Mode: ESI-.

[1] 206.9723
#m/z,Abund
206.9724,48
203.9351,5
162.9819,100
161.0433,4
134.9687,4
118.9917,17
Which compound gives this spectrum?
Reads as inorganic or metal-containing ion. A better scan would help confirm this. Confidence 0.78. RT = 571 s Collision energy 25.

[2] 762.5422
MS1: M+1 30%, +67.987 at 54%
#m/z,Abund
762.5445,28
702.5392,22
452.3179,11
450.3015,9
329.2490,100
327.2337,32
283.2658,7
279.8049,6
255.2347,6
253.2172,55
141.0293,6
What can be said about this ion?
No confident formula. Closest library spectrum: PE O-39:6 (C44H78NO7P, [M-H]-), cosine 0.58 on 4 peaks; too weak to name it. RT = 579 s Collision energy 25.

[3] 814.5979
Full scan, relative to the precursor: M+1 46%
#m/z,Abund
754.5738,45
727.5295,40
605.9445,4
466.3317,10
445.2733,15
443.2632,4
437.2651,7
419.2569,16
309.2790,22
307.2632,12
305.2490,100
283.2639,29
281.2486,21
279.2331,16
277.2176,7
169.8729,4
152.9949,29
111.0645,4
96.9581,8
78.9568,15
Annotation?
A weak lead: PC O-36:3, C44H84NO7P, [M+HCOO]-. Confidence 0.54. RT = 584 s Collision energy 25.
Peak formulas, by exact mass: 152.9949 = C3H6O5P-; 277.2176 = C18H29O2-; 279.2331 = C18H31O2-; 281.2486 = C18H33O2-; 283.2639 = C18H35O2-; 305.2490 = C20H33O2-; 307.2632 = C20H35O2-; 309.2790 = C20H37O2-; 419.2569 = C21H40O6P-; 727.5295 = C41H76O8P- loss of C4H9NO; 754.5738 = C43H81NO7P- loss of C2H4O2

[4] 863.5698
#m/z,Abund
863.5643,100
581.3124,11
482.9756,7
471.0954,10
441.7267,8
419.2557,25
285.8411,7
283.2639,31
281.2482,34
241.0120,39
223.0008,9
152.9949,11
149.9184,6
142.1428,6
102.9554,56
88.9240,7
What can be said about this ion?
Best ion formula, uncertain: C45H84O13P-. Confidence 0.85. RT = 566 s Collision energy 25.
Peak formulas, by exact mass: 152.9949 = C3H6O5P-; 223.0008 = C6H8O7P-; 241.0120 = C6H10O8P-; 281.2482 = C18H33O2-; 283.2639 = C18H35O2-; 419.2557 = C21H40O6P-; 863.5643 = C45H84O13P- precursor

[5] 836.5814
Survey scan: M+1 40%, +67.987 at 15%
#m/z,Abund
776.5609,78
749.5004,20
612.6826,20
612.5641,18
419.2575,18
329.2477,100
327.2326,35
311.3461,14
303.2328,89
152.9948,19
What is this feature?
A weak lead: PC O-38:6, C46H82NO7P, [M+HCOO]-. Confidence 0.51. RT = 545 s Collision energy 25.
Peak formulas, by exact mass: 303.2328 = C20H31O2-; 327.2326 = C22H31O2-; 329.2477 = C22H33O2-; 419.2575 = C21H40O6P-; 749.5004 = C42H72NO8P-•; 776.5609 = C45H79NO7P- loss of C2H4O2

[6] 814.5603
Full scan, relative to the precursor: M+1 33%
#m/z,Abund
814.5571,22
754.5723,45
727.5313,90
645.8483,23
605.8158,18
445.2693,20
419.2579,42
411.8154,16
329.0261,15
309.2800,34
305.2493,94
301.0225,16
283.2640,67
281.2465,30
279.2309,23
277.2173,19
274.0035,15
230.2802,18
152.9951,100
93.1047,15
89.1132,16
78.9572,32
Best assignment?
Probably PS 38:2, C44H82NO10P, as [M-H]-. RT = 592 s Collision energy 25.

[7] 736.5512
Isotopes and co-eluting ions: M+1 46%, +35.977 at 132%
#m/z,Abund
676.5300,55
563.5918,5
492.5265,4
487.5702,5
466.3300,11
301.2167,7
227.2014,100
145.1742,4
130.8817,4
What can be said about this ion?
A weak lead: PC O-30:0, C38H78NO7P, [M+HCOO]-. Confidence 0.69. RT = 550 s Collision energy 25.
Peak formulas, by exact mass: 227.2014 = C14H27O2-; 301.2167 = C20H29O2-; 466.3300 = C23H49NO6P-; 676.5300 = C37H75NO7P- loss of C2H4O2

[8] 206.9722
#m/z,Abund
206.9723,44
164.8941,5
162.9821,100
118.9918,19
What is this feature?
Reads as inorganic or metal-containing ion. Confidence 0.80. RT = 579 s Collision energy 25.

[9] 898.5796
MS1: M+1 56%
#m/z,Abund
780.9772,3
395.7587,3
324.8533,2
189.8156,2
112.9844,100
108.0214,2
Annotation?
The ion is C46H86NNaO12P-. Another ion of the same compound would help confirm this. RT = 570 s Collision energy 25.

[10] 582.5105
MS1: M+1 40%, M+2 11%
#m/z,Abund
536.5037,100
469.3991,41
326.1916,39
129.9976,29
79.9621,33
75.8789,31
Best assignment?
The ion is C35H68NO5-. Much of the strong signal is not assigned to this ion. RT = 563 s Collision energy 25.

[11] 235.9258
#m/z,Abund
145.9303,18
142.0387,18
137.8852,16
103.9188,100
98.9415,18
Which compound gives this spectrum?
Reads as inorganic or metal-containing ion. Confidence 0.65. RT = 567 s Collision energy 25.

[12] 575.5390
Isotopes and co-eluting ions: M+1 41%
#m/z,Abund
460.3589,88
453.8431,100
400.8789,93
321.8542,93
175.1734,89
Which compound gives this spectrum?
Reads as inorganic or metal-containing ion. Confidence 0.65. RT = 552 s Collision energy 25.

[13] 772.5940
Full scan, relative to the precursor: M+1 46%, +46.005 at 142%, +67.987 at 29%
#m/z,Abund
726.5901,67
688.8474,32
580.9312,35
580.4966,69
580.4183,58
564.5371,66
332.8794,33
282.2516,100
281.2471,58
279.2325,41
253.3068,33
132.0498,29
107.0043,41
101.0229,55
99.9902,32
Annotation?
Best ion formula, uncertain: C43H82NO10-. RT = 589 s Collision energy 25.

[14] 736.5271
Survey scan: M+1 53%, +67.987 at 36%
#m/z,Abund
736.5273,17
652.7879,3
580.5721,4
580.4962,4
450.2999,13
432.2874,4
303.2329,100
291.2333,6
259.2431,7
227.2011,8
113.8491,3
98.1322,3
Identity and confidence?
Best ion formula, uncertain: C42H75NO7P-. RT = 576 s Collision energy 25.
Peak formulas, by exact mass: 227.2011 = C14H27O2-; 259.2431 = C19H31-; 291.2333 = C19H31O2-; 303.2329 = C20H31O2-; 432.2874 = C22H43NO5P-; 450.2999 = C22H45NO6P-; 736.5273 = C42H75NO7P- precursor

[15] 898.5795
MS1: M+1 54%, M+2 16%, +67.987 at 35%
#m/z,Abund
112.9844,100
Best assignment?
The ion is C46H86NNaO12P-. Another ion of the same compound would help confirm this. RT = 583 s Collision energy 25.

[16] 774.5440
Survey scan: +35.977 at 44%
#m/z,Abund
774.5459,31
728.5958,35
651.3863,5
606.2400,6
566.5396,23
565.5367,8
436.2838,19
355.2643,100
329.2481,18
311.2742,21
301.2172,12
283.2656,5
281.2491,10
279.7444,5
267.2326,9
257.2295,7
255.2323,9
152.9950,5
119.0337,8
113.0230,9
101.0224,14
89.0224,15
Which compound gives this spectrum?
C45H77NO7P-; most likely C45H78NO7P as [M-H]-. No structure assigned. Likely class: Glycerophospholipids. Confidence 0.84. RT = 581 s Collision energy 25.
Peak formulas, by exact mass: 152.9950 = C3H6O5P-; 255.2323 = C16H31O2-; 267.2326 = C17H31O2-; 281.2491 = C18H33O2-; 301.2172 = C20H29O2-; 311.2742 = C23H35-; 329.2481 = C22H33O2-; 355.2643 = C24H35O2-; 436.2838 = C21H43NO6P-; 565.5367 = C40H69O-; 774.5459 = C45H77NO7P- precursor

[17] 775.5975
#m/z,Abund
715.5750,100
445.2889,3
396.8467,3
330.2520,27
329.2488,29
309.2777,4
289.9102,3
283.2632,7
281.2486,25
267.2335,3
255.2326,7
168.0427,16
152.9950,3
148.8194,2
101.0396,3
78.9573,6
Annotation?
Probably SM 36:1;O2, C41H83N2O6P, as [M+HCOO]-. Confidence 0.88. The spectrum may be mixed. RT = 565 s Collision energy 25.
Peak formulas, by exact mass: 168.0427 = C4H11NO4P-; 255.2326 = C16H31O2-; 281.2486 = C18H33O2-; 283.2632 = C18H35O2-; 329.2488 = C22H33O2-; 715.5750 = C40H80N2O6P- loss of C2H4O2

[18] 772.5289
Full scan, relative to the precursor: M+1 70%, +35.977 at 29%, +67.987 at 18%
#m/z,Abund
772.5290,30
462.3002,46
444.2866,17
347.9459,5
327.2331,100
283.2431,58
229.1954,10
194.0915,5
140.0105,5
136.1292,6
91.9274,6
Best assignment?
A weak lead: PE O-40:8, C45H76NO7P, [M-H]-. Confidence 0.59. RT = 546 s Collision energy 25.
Peak formulas, by exact mass: 229.1954 = C17H25-; 283.2431 = C21H31-; 327.2331 = C22H31O2-; 462.3002 = C30H40NO3-; 772.5290 = C45H75NO7P- precursor

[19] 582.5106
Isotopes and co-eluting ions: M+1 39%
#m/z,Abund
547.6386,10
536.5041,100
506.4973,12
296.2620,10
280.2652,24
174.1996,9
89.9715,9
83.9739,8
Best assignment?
The ion is C35H68NO5-. Likely class: Sphingolipids. A better scan would help confirm this. Confidence 0.98. RT = 578 s Collision energy 25.
Peak formulas, by exact mass: 280.2652 = C18H34NO-; 536.5041 = C34H66NO3- loss of CH2O2

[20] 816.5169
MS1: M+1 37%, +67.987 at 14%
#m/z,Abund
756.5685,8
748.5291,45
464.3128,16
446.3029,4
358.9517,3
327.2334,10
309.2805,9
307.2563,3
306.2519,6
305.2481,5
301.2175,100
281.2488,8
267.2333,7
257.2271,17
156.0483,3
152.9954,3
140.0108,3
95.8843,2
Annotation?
Probably PE O-38:6, C43H76NO7P, as [M-H+HCOONa]-. Another ion of the same compound would help confirm this. Confidence 0.89. RT = 576 s Collision energy 25.
Peak formulas, by exact mass: 257.2271 = C19H29-; 267.2333 = C17H31O2-; 281.2488 = C18H33O2-; 301.2175 = C20H29O2-; 305.2481 = C20H33O2-; 309.2805 = C20H37O2-; 327.2334 = C22H31O2-; 464.3128 = C21H48NNaO6P-; 748.5291 = C43H75NO7P- loss of CHNaO2

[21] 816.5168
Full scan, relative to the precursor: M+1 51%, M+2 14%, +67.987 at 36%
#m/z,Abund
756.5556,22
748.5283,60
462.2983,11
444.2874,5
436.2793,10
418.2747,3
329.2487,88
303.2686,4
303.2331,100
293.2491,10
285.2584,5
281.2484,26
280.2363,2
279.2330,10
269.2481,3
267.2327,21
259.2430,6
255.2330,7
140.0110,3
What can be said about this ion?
Probably PE O-38:6, C43H76NO7P, as [M-H+HCOONa]-. Another ion of the same compound would help confirm this. Confidence 0.85. RT = 561 s Collision energy 25.
Peak formulas, by exact mass: 255.2330 = C16H31O2-; 259.2430 = C19H31-; 267.2327 = C17H31O2-; 279.2330 = C18H31O2-; 281.2484 = C18H33O2-; 285.2584 = C21H33-; 293.2491 = C19H33O2-; 303.2331 = C20H31O2-; 303.2686 = C21H35O-; 329.2487 = C22H33O2-; 748.5283 = C43H75NO7P- loss of CHNaO2

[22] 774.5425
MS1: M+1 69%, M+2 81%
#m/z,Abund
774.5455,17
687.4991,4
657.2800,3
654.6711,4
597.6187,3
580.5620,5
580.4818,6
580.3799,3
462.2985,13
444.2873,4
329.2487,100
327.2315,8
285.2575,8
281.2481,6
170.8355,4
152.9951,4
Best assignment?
A weak lead: PE O-40:7, C45H78NO7P, [M-H]-. Confidence 0.51. RT = 557 s Collision energy 25.
Peak formulas, by exact mass: 152.9951 = C3H6O5P-; 281.2481 = C18H33O2-; 329.2487 = C22H33O2-; 444.2873 = C23H43NO5P-; 462.2985 = C23H45NO6P-; 774.5455 = C45H77NO7P- precursor

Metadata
Acquired on: Thermo Q Exactive Orbitrap
Study design: Targeted lipidomics of RCC4 clear cell renal carcinoma cells comparing STBD1 knockdown with control shRNA cells. The study asks how STBD1 affects lipid composition and lipid droplet metabolism. Runs were acquired in positive and negative ion mode, with pooled QC runs.
Sample metadata: run type: pooled QC; method: negative ion mode; sample source: Renal cancer cells (RCC4) Factor Value[Ion; chromatography: Reversed phase; ACQUITY UPLC CSH C18 (150 x 2.1mm,1.7um); material: Renal cancer cells (RCC4)
Dataset: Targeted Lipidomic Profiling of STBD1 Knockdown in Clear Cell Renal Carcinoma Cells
